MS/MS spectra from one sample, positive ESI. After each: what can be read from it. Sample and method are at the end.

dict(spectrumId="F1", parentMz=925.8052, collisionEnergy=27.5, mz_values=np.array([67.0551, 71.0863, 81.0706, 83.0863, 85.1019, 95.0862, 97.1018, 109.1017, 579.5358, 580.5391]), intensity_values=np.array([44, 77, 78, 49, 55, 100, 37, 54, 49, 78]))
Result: Ion formula probably C59H106NO6+. It comes off at 1279 s.

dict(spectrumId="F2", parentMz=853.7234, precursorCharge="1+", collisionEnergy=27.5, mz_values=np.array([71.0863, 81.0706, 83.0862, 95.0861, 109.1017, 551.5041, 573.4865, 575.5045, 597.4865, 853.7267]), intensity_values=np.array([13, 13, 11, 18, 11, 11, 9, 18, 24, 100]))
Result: C53H98NaO6+; most likely C53H98O6 as [M+Na]+. No structure assigned. Class: Glycerolipids. Estimated probability 0.86. It comes off at 1279 s.
Peak formulas, by exact mass: 71.0863 C5H11+; 81.0706 C6H9+; 83.0862 C6H11+; 95.0861 C7H11+; 109.1017 C8H13+; 573.4865 C35H66NaO4+; 597.4865 C37H66NaO4+; 853.7267 C53H98NaO6+ (precursor)

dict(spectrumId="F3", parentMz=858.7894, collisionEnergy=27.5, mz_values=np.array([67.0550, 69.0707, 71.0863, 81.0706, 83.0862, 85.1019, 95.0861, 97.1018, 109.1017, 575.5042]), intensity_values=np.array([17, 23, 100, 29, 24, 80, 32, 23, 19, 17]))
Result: Ion formula probably C55H104NO5+. Estimated probability 0.69. It comes off at 1281 s.
Peak formulas, by exact mass: 67.0550 C5H7+; 69.0707 C5H9+; 71.0863 C5H11+; 81.0706 C6H9+; 83.0862 C6H11+; 85.1019 C6H13+; 95.0861 C7H11+; 97.1018 C7H13+; 109.1017 C8H13+; 575.5042 C37H67O4+

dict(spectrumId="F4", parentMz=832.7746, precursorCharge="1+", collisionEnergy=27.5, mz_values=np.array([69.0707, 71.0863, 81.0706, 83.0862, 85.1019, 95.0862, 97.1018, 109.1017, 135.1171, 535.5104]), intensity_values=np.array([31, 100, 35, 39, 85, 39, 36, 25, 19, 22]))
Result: C53H102NO5+; most likely C53H98O5 as [M+NH4]+. No structure assigned. Class: Glycerolipids. Estimated probability 0.90. It comes off at 1281 s.
Peak formulas, by exact mass: 69.0707 C5H9+; 71.0863 C5H11+; 81.0706 C6H9+; 83.0862 C6H11+; 85.1019 C6H13+; 95.0862 C7H11+; 97.1018 C7H13+; 109.1017 C8H13+; 535.5104 C35H67O3+

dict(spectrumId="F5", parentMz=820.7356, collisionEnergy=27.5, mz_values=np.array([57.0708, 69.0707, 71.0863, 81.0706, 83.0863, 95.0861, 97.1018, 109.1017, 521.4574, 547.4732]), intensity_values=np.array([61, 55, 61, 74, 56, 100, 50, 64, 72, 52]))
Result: Low-mass fragments fit 109.1017 C8H13+, 97.1018 C7H13+, 95.0861 C7H11+, 83.0863 C6H11+, 81.0706 C6H9+, 71.0863 C5H11+, 69.0707 C5H9+, 57.0708 C4H9+. It comes off at 1282 s.

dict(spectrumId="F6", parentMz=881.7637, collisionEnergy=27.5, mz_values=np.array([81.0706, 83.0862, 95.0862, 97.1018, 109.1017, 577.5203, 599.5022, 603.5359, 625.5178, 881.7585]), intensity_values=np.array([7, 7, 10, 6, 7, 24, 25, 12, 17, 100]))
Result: Low-mass fragments fit 109.1017 C8H13+, 97.1018 C7H13+, 95.0862 C7H11+, 83.0862 C6H11+, 81.0706 C6H9+. It comes off at 1286 s.

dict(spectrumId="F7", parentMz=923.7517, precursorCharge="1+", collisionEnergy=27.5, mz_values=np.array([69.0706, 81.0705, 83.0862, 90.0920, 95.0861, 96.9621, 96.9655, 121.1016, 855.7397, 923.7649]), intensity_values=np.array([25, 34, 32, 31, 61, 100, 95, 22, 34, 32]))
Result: Ion formula C57H104KO6+; adduct and structure open. Another ion of the same compound would help confirm this. It comes off at 1288 s.

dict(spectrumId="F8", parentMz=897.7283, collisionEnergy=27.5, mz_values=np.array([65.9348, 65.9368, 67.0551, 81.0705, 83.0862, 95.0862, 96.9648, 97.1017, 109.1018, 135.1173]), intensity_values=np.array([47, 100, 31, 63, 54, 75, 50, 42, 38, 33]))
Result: Ion formula C55H102KO6+; adduct and structure open. Class: Glycerolipids. Another ion of the same compound would help confirm this. Estimated probability 0.96. It comes off at 1289 s.
Peak formulas, by exact mass: 67.0551 C5H7+; 81.0705 C6H9+; 83.0862 C6H11+; 95.0862 C7H11+; 97.1017 C7H13+; 109.1018 C8H13+

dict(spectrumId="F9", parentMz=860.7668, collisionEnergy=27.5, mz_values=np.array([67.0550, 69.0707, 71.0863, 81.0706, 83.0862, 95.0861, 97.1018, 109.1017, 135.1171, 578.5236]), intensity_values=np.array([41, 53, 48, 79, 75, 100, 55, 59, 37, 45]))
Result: Low-mass fragments fit 109.1017 C8H13+, 97.1018 C7H13+, 95.0861 C7H11+, 83.0862 C6H11+, 81.0706 C6H9+, 71.0863 C5H11+, 69.0707 C5H9+, 67.0550 C5H7+. It comes off at 1289 s.

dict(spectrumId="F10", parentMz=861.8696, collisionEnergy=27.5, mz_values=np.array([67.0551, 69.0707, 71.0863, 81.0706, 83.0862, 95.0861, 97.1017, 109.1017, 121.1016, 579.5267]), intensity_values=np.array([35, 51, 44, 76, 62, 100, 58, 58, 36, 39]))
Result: Low-mass fragments fit 109.1017 C8H13+, 97.1017 C7H13+, 95.0861 C7H11+, 83.0862 C6H11+, 81.0706 C6H9+, 71.0863 C5H11+, 69.0707 C5H9+, 67.0551 C5H7+. It comes off at 1290 s.

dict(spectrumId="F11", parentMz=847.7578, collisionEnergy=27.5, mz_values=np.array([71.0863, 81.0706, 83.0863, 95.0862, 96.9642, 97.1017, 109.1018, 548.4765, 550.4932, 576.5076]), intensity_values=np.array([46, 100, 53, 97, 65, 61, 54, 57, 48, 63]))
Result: Ion formula probably C53H100NO6+. It comes off at 1292 s.

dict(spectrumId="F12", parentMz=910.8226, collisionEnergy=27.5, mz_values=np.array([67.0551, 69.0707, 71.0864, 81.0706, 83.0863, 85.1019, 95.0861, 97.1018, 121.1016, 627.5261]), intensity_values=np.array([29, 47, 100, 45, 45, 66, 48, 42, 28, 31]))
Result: Ion formula probably C59H108NO5+. Estimated probability 0.52. It comes off at 1292 s.
Peak formulas, by exact mass: 67.0551 C5H7+; 69.0707 C5H9+; 71.0864 C5H11+; 81.0706 C6H9+; 83.0863 C6H11+; 85.1019 C6H13+; 95.0861 C7H11+; 97.1018 C7H13+; 627.5261 C40H69NO4+•

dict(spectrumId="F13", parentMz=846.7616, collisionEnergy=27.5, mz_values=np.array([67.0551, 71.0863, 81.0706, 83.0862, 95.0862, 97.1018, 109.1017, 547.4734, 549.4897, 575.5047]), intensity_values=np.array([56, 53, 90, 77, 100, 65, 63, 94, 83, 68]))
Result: Low-mass fragments fit 109.1017 C8H13+, 97.1018 C7H13+, 95.0862 C7H11+, 83.0862 C6H11+, 81.0706 C6H9+, 71.0863 C5H11+, 67.0551 C5H7+. It comes off at 1293 s.

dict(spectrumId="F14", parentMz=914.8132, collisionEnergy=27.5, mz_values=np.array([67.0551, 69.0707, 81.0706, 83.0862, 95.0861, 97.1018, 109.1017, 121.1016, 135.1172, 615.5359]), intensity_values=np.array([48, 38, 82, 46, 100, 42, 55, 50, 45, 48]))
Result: Low-mass fragments fit 109.1017 C8H13+, 97.1018 C7H13+, 95.0861 C7H11+, 83.0862 C6H11+, 81.0706 C6H9+, 69.0707 C5H9+, 67.0551 C5H7+. It comes off at 1295 s.

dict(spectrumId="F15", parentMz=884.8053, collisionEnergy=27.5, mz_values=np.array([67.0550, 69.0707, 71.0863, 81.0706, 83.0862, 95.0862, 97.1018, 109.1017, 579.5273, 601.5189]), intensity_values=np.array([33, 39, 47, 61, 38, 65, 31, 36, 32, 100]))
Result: Low-mass fragments fit 109.1017 C8H13+, 97.1018 C7H13+, 95.0862 C7H11+, 83.0862 C6H11+, 81.0706 C6H9+, 71.0863 C5H11+, 69.0707 C5H9+, 67.0550 C5H7+. The spectrum may be mixed. It comes off at 1295 s.

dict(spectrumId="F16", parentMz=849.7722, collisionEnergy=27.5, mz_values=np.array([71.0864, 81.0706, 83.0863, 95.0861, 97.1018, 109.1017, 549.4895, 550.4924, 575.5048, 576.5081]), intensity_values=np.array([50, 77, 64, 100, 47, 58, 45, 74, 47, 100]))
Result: Ion formula C53H102NO6+; adduct and structure open. Class: Glycerolipids. The selected precursor is its M+1 isotope peak. Estimated probability 0.98. It comes off at 1297 s.

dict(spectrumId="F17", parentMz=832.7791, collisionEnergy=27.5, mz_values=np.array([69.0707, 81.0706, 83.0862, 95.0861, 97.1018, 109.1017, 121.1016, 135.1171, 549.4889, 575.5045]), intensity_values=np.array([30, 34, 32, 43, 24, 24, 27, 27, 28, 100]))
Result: Ion formula probably C53H102NO5+. It comes off at 1297 s.
Peak formulas, by exact mass: 69.0707 C5H9+; 81.0706 C6H9+; 83.0862 C6H11+; 95.0861 C7H11+; 97.1018 C7H13+; 109.1017 C8H13+; 549.4889 C35H65O4+; 575.5045 C37H67O4+

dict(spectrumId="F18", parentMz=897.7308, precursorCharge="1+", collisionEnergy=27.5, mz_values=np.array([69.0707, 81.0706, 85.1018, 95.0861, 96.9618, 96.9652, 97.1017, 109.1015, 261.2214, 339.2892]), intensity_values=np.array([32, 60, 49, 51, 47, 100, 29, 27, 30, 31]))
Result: Ion formula C55H102KO6+; adduct and structure open. Another ion of the same compound would help confirm this. It comes off at 1299 s.

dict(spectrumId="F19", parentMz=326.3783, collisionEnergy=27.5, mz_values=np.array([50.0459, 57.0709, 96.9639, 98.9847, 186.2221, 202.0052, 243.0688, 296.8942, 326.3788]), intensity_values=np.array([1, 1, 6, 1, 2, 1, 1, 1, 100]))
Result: Ion formula C22H48N+; adduct and structure open. A better scan would help confirm this. It comes off at 1300 s.

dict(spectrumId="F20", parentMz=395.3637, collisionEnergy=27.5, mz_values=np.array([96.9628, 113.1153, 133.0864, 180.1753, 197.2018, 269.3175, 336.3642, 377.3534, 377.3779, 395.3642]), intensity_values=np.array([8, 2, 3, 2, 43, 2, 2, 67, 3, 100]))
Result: Ion formula probably C24H47N2O2+. Estimated probability 0.78. It comes off at 1300 s.
Ranked candidates for C24H46N2O2 [M+H]+: 0.35 1,14-diazacyclohexacosane-2,15-dione, O=C1CCCCCCCCCCCNC(=O)CCCCCCCCCCCN1; 0.65 not listed
Peak formulas, by exact mass: 197.2018 C12H25N2+; 377.3534 C24H45N2O+ (loss of H2O); 395.3642 C24H47N2O2+ (precursor)

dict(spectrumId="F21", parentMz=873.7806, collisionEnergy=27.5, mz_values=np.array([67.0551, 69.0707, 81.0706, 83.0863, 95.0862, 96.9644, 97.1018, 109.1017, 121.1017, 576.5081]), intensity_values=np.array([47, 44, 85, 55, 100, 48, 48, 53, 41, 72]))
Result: Low-mass fragments fit 109.1017 C8H13+, 97.1018 C7H13+, 95.0862 C7H11+, 83.0863 C6H11+, 81.0706 C6H9+, 69.0707 C5H9+, 67.0551 C5H7+. It comes off at 1300 s.

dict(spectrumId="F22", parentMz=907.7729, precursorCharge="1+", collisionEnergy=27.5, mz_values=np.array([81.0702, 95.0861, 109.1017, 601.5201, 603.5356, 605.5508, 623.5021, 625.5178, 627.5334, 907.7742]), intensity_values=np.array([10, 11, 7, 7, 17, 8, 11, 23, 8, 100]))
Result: C57H104NaO6+; most likely C57H104O6 as [M+Na]+. No structure assigned. Class: Glycerolipids. Estimated probability 0.89. It comes off at 1301 s.
Peak formulas, by exact mass: 81.0702 C6H9+; 95.0861 C7H11+; 109.1017 C8H13+; 605.5508 C37H74NaO4+; 623.5021 C39H68NaO4+; 625.5178 C39H70NaO4+; 627.5334 C39H72NaO4+; 907.7742 C57H104NaO6+ (precursor)

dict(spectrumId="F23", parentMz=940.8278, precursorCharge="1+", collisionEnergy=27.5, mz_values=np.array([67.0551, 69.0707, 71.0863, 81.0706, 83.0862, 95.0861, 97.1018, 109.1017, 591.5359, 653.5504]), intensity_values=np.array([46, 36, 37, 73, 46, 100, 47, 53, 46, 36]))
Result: Low-mass fragments fit 109.1017 C8H13+, 97.1018 C7H13+, 95.0861 C7H11+, 83.0862 C6H11+, 81.0706 C6H9+, 71.0863 C5H11+, 69.0707 C5H9+, 67.0551 C5H7+. It comes off at 1303 s.

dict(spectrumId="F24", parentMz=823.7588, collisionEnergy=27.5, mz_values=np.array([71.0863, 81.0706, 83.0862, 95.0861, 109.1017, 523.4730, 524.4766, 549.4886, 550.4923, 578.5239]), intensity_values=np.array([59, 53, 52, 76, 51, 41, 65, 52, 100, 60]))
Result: Ion formula probably C51H100NO6+. The selected precursor is its M+1 isotope peak. Estimated probability 0.78. It comes off at 1305 s.

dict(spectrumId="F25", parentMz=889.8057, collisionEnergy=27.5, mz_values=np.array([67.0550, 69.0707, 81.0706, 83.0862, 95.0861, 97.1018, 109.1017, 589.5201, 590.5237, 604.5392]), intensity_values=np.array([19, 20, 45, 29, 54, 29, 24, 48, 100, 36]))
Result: Ion formula C56H106NO6+; adduct and structure open. Class: Glycerolipids. The selected precursor is its M+1 isotope peak. Estimated probability 0.98. It comes off at 1308 s.

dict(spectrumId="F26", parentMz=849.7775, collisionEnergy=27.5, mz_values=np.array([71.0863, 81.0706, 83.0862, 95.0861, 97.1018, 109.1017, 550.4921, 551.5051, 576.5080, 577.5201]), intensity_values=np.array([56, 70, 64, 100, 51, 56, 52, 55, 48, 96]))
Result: Ion formula probably C53H102NO6+. It comes off at 1308 s.

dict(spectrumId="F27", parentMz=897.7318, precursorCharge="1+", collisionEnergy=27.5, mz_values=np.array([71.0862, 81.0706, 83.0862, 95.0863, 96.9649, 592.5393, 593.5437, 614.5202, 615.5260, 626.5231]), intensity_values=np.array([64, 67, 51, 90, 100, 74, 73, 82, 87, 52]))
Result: Ion formula C55H102KO6+; adduct and structure open. Class: Glycerolipids. Another ion of the same compound would help confirm this. Estimated probability 0.95. It comes off at 1309 s.
Peak formulas, by exact mass: 71.0862 C5H11+; 81.0706 C6H9+; 83.0862 C6H11+; 95.0863 C7H11+; 592.5393 C40H73K+•; 593.5437 C40H74K+

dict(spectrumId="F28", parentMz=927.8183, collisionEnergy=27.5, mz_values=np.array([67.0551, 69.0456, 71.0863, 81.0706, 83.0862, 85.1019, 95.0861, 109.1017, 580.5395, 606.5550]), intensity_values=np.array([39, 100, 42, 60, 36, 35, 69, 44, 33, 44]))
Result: Ion formula C59H108NO6+; adduct and structure open. Class: Glycerolipids. The selected precursor is its M+1 isotope peak. Estimated probability 0.97. It comes off at 1311 s.

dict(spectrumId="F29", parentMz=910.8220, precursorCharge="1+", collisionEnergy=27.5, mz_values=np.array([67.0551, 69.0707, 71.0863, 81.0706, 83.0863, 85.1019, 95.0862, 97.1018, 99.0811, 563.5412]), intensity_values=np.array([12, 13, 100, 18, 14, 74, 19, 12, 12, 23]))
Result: Ion formula probably C59H108NO5+. Estimated probability 0.52. It comes off at 1313 s.
Peak formulas, by exact mass: 67.0551 C5H7+; 69.0707 C5H9+; 71.0863 C5H11+; 81.0706 C6H9+; 83.0863 C6H11+; 85.1019 C6H13+; 95.0862 C7H11+; 97.1018 C7H13+; 99.0811 C6H11O+; 563.5412 C37H71O3+

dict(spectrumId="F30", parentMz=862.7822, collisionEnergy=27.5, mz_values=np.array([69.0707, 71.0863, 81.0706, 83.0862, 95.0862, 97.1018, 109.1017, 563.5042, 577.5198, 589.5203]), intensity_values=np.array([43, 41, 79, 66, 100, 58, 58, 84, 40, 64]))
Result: Low-mass fragments fit 109.1017 C8H13+, 97.1018 C7H13+, 95.0862 C7H11+, 83.0862 C6H11+, 81.0706 C6H9+, 71.0863 C5H11+, 69.0707 C5H9+. It comes off at 1313 s.

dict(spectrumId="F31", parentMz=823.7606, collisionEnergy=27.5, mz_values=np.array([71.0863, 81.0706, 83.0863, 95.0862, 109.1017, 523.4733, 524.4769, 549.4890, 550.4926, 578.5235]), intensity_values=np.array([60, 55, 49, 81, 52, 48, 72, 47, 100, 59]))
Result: Ion formula probably C51H100NO6+. The selected precursor is its M+1 isotope peak. Estimated probability 0.78. It comes off at 1319 s.

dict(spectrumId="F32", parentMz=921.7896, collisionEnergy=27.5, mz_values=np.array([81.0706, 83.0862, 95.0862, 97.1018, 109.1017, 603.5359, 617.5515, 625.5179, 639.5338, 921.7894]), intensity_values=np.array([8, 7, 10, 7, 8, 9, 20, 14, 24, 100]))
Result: Ion formula probably C58H106NaO6+. It comes off at 1321 s.
Peak formulas, by exact mass: 81.0706 C6H9+; 83.0862 C6H11+; 95.0862 C7H11+; 97.1018 C7H13+; 109.1017 C8H13+; 625.5179 C39H70NaO4+; 639.5338 C40H72NaO4+; 921.7894 C58H106NaO6+ (precursor)

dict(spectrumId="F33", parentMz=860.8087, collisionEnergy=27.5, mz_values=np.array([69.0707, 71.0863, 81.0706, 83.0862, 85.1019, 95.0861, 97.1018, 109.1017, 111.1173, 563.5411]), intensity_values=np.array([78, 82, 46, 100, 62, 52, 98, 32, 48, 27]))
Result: C55H106NO5+; most likely C55H102O5 as [M+NH4]+. No structure assigned. Class: Glycerolipids. Estimated probability 0.81. It comes off at 1323 s.
Peak formulas, by exact mass: 69.0707 C5H9+; 71.0863 C5H11+; 81.0706 C6H9+; 83.0862 C6H11+; 85.1019 C6H13+; 95.0861 C7H11+; 97.1018 C7H13+; 109.1017 C8H13+; 111.1173 C8H15+; 563.5411 C37H71O3+

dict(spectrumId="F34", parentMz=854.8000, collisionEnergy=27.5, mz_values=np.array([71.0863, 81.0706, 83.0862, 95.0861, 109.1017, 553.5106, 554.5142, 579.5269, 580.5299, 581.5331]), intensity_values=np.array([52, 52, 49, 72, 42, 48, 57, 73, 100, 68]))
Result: Low-mass fragments fit 109.1017 C8H13+, 95.0861 C7H11+, 83.0862 C6H11+, 81.0706 C6H9+, 71.0863 C5H11+. It comes off at 1323 s.

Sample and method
Organism: Homo sapiens
Instrument: Thermo Q Exactive Orbitrap
Preparation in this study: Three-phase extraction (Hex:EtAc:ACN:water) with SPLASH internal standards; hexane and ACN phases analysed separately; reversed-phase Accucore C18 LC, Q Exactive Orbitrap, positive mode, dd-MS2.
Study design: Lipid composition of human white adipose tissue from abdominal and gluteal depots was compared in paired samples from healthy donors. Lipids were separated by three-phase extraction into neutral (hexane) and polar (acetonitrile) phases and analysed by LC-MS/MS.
Material: adipose tissue
Clinical group: healthy
Extract: hexane phase (neutral lipids)
Sample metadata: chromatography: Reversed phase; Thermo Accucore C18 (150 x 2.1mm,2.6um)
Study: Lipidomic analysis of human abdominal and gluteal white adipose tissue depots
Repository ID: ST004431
